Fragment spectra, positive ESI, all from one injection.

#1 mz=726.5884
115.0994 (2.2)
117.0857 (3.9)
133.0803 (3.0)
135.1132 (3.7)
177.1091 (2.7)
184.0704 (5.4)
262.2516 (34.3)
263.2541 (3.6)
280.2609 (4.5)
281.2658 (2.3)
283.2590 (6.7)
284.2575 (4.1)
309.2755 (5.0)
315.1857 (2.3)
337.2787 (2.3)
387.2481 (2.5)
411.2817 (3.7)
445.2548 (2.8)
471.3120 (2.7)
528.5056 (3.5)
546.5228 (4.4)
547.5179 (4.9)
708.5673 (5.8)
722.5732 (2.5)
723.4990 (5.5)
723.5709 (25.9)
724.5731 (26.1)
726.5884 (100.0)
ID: The ion is C42H80NO8+. This scan alone may not settle the call. RT 11.1 min.

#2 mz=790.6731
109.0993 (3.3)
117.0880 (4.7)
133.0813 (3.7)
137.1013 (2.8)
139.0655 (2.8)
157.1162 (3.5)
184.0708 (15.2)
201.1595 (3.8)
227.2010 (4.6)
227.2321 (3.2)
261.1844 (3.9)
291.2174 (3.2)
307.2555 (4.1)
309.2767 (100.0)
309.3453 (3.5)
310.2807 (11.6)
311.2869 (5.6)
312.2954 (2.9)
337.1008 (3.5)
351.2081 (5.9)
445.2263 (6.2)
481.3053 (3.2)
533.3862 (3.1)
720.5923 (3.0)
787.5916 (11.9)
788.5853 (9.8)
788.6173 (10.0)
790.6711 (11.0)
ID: Ion C45H92NO9+, likely [M+NH4]+ of C45H88O9; structure open. This scan alone may not settle the call. Estimated probability 0.74. RT 11.2 min.
Chance of each structure for C45H88O9 [M+NH4]+: CCCCCCCCC=CCCCCCCCC(=O)OCCOCCOCCOCCOCCOCCOCCOCCCCCCCCCCCCC (in silico): 15%; something else: 85%
Annotated peaks: 790.6711 C45H92NO9+ (precursor); 309.2767 C20H37O2+; 227.2010 C14H27O2+

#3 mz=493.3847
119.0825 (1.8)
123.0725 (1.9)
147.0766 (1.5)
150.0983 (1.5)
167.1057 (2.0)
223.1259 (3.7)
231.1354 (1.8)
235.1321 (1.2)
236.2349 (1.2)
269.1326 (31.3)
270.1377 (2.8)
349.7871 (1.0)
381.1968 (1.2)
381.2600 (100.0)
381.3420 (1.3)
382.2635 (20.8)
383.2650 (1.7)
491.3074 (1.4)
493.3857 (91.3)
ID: Ion C28H54NaO5+, likely [M+Na]+ of C28H54O5; structure open. Estimated probability 0.83. RT 11.2 min.
Chance of each structure for C28H54O5 [M+Na]+: 2-ethylhexyl 6-[6-(2-ethylhexoxy)-6-oxohexoxy]hexanoate, CCCCC(CC)COC(=O)CCCCCOCCCCCC(=O)OCC(CC)CCCC: 21%; CCCCC(CC)COC(=O)CC(OCC(CC)CCCC)C(=O)OCC(CC)CCCC (in silico): 3%; something else: 76%
Annotated peaks: 493.3857 C28H54NaO5+ (precursor); 381.2600 C20H38NaO5+

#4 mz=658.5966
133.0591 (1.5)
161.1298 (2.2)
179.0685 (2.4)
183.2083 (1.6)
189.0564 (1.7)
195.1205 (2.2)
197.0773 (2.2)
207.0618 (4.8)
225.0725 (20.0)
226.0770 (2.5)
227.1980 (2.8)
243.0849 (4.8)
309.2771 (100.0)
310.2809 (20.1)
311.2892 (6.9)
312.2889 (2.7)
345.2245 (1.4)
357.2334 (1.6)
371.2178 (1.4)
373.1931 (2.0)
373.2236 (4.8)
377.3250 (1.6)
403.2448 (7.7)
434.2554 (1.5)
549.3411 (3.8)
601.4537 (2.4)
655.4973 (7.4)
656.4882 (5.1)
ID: Ranked ion formulas (unconfirmed): C39H80NO6+, score 0.12. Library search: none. RT 11.2 min.

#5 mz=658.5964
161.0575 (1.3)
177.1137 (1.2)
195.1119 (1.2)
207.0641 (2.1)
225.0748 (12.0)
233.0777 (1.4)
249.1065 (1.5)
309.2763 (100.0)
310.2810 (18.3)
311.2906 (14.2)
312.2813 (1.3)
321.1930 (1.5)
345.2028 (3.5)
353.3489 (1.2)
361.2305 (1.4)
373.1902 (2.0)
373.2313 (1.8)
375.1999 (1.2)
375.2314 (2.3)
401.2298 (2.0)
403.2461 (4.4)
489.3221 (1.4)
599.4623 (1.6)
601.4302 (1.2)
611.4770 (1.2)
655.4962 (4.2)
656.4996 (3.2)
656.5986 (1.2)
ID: Tentative composition C39H80NO6+. Estimated probability 0.59. RT 11.2 min.
Chance of each structure for C39H76O6 [M+NH4]+: CCCCCCCCC=CCCCCCCCC(=O)OCCOCCOCCOCCOCCCCCCCCCCCCC (in silico): 15%; something else: 85%
Annotated peaks: 309.2763 C20H37O2+

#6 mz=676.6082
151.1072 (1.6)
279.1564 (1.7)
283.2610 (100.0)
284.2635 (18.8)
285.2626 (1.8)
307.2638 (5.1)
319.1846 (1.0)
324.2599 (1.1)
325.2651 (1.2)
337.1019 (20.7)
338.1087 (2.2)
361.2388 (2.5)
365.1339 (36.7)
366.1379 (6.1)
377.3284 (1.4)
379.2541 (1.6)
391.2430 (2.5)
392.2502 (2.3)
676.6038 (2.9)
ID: [M+NH4]+ of C39H78O7; probably CCCCCCCCCCCCCCCC(=O)OCCOCCOCCOCCOCCOCCCCCCCCCCCCC or a near isomer. Estimated probability 0.73. RT 11.3 min.
Chance of each structure for C39H78O7 [M+NH4]+: CCCCCCCCCCCCCCCC(=O)OCCOCCOCCOCCOCCOCCCCCCCCCCCCC: 73%; something else: 27%
Annotated peaks: 676.6038 C39H82NO7+ (precursor); 307.2638 C20H35O2+; 283.2610 C18H35O2+

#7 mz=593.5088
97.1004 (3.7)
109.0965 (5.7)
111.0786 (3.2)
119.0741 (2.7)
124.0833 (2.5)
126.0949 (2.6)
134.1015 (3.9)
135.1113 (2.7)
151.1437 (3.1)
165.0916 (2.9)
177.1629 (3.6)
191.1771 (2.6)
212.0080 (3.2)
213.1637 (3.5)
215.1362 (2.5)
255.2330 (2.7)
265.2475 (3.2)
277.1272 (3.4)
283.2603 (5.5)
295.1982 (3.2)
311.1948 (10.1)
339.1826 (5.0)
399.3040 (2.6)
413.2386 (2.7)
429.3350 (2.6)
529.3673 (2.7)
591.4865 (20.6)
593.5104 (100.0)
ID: Tentative composition C35H70NaO5+. Another ion of the same compound would help confirm this. RT 11.3 min.

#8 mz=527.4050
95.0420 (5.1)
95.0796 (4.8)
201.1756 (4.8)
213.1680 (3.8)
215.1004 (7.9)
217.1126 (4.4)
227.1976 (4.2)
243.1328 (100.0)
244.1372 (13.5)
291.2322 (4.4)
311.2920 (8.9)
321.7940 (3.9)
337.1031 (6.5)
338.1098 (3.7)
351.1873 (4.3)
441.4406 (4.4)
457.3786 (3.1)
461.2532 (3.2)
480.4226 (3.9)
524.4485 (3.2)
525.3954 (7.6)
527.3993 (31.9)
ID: Tentative composition C29H55N2O6+. This scan alone may not settle the call. Estimated probability 0.69. RT 11.4 min.
Annotated peaks: 311.2920 C20H39O2+; 291.2322 C19H31O2+; 243.1328 C11H19N2O4+

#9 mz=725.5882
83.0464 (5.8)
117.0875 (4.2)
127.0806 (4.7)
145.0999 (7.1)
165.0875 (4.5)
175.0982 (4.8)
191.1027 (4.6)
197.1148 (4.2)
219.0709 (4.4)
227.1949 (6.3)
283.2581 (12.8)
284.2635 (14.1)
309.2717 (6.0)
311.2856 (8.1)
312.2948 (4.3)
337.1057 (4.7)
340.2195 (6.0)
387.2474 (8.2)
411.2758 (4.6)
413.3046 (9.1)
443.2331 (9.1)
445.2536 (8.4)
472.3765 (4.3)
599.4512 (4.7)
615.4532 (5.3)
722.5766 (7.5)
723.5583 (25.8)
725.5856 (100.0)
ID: Tentative composition C41H82NaO8+. Another ion of the same compound would help confirm this. RT 11.4 min.

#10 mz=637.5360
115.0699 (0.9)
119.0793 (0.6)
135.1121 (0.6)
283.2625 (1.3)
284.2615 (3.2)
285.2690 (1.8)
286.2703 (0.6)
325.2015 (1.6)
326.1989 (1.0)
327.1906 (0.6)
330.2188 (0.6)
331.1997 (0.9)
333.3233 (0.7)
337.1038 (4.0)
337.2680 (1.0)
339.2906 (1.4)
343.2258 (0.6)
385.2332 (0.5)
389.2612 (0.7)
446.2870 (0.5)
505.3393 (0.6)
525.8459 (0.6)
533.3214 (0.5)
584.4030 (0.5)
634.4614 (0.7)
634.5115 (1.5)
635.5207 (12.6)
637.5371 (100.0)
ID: Tentative composition C39H73O6+. This scan alone may not settle the call. RT 11.4 min.

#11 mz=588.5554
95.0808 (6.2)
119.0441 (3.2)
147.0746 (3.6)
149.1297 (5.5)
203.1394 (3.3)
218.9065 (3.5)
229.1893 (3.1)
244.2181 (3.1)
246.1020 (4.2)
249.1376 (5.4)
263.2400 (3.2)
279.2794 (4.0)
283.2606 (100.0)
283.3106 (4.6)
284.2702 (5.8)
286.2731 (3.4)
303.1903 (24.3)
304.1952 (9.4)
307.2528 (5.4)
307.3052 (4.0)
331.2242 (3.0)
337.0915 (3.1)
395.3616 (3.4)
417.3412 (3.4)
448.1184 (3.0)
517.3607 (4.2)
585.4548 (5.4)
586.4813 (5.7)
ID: Tentative composition C35H74NO5+. This scan alone may not settle the call. RT 11.4 min.

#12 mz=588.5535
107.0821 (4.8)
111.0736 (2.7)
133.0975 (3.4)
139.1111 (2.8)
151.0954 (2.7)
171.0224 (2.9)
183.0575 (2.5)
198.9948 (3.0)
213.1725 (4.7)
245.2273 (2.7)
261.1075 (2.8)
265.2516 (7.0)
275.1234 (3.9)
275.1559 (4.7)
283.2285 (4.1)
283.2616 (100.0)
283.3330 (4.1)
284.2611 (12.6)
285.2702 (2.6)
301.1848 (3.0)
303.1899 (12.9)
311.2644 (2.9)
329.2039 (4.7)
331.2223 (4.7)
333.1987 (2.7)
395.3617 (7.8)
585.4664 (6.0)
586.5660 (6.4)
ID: Ion C35H74NO5+, likely [M+NH4]+ of C35H70O5; structure open. This scan alone may not settle the call. Estimated probability 0.83. RT 11.4 min.
Chance of each structure for C35H70O5 [M+NH4]+: 2-[2-(2-tridecoxyethoxy)ethoxy]ethyl hexadecanoate, CCCCCCCCCCCCCCCC(=O)OCCOCCOCCOCCCCCCCCCCCCC: 42%; something else: 58%
Annotated peaks: 283.2616 C18H35O2+; 265.2516 C18H33O+

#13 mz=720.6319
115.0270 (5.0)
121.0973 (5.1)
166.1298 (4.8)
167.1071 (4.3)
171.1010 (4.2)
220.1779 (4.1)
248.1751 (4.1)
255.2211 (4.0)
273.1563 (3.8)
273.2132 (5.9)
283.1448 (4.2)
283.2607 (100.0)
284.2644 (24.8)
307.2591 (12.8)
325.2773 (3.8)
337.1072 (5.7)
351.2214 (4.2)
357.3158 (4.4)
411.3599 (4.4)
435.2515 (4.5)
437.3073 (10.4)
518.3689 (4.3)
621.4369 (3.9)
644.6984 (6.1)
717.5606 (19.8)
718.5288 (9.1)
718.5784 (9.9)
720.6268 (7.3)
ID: Tentative composition C41H86NO8+. This scan alone may not settle the call. RT 11.4 min.

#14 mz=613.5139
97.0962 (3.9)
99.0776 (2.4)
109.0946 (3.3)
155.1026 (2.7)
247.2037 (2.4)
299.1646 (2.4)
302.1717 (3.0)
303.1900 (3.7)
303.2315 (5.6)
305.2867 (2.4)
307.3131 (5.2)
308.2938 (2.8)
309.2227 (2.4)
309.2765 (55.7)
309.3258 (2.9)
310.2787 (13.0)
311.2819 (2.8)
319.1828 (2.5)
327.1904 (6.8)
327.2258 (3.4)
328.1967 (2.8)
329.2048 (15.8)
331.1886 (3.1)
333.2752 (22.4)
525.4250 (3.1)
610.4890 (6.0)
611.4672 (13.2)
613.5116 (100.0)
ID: Ion C38H70NaO4+, likely [M+Na]+ of C38H70O4; structure open. Estimated probability 0.90. RT 11.5 min.
Chance of each structure for C38H70O4 [M+Na]+: Polyoxyethylene dioleate, CCCCCCCCC=CCCCCCCCC(=O)OCCOC(=O)CCCCCCCC=CCCCCCCCC: 48%; Coixenolide, CCCCCCC=CCCCCCCCCCC(=O)OC(C)C(C)OC(=O)CCCCCCCC=CCCCCCC: 9%; something else: 43%
Annotated peaks: 613.5116 C38H70NaO4+ (precursor); 525.4250 C33H58NaO3+ (loss of C5H12O); 333.2752 C20H38NaO2+; 303.2315 C20H31O2+

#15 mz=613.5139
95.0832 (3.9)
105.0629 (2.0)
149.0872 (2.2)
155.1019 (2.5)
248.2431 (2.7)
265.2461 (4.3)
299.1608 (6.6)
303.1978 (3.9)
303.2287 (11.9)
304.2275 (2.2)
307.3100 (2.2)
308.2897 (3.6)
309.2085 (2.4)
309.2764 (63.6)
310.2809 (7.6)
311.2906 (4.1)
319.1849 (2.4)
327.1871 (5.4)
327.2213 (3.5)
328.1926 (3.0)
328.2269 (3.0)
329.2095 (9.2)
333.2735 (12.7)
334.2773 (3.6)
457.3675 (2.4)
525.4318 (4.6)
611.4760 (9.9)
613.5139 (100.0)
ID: Ion C38H70NaO4+, likely [M+Na]+ of C38H70O4; structure open. Class: Fatty Acyls. Estimated probability 0.90. RT 11.5 min.
Chance of each structure for C38H70O4 [M+Na]+: Polyoxyethylene dioleate, CCCCCCCCC=CCCCCCCCC(=O)OCCOC(=O)CCCCCCCC=CCCCCCCCC: 49%; Coixenolide, CCCCCCC=CCCCCCCCCCC(=O)OC(C)C(C)OC(=O)CCCCCCCC=CCCCCCC: 10%; something else: 41%
Annotated peaks: 613.5139 C38H70NaO4+ (precursor); 303.2287 C18H32NaO2+

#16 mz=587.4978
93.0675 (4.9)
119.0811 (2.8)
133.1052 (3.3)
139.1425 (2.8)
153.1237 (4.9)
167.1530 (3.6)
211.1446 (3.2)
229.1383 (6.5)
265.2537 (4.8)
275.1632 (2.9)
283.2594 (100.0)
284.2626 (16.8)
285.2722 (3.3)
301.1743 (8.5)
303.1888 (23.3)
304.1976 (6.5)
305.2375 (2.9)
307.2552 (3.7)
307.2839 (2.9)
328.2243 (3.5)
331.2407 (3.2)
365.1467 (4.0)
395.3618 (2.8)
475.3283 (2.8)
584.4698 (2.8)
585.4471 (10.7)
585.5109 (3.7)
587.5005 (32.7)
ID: Tentative composition C36H68NaO4+. Some main peaks are unassigned, so the spectrum may be mixed. RT 11.5 min.

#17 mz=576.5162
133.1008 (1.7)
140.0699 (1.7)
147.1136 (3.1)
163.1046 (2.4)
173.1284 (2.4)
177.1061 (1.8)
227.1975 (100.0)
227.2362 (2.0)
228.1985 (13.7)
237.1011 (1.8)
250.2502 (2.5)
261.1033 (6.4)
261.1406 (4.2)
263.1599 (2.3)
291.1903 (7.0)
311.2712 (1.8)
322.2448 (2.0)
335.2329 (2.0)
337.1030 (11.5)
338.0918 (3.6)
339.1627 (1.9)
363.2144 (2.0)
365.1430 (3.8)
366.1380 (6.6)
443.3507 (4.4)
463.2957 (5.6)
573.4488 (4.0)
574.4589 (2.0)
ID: Tentative composition C33H70NO6+. This scan alone may not settle the call. Some main peaks are unassigned, so the spectrum may be mixed. RT 11.5 min.

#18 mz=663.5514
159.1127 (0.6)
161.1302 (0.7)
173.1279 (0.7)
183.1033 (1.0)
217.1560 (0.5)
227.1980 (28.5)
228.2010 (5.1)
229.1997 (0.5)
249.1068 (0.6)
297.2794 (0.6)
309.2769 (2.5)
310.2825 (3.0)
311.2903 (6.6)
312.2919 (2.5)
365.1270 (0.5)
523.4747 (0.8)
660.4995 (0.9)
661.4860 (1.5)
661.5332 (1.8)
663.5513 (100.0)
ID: Tentative composition C41H75O6+. This scan alone may not settle the call. RT 11.5 min.

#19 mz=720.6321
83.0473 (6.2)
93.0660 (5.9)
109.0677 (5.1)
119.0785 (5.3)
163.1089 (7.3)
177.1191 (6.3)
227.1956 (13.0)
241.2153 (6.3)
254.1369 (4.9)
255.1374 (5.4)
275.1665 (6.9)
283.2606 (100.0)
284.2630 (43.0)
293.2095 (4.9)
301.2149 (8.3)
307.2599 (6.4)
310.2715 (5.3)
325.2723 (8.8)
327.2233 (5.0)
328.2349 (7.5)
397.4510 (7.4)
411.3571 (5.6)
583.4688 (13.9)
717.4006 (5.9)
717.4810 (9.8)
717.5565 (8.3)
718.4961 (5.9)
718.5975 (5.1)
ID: Tentative composition C41H86NO8+. This scan alone may not settle the call. RT 11.5 min.

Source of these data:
Organism: Homo sapiens
Acquired on: maXis
Study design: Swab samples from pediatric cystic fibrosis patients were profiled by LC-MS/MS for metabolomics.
Method: maXis LC-MS/MS
Clinical group: pediatric cystic fibrosis
Study: Pediatric CF samples
Tags: Cystic fibrosis, pediatric
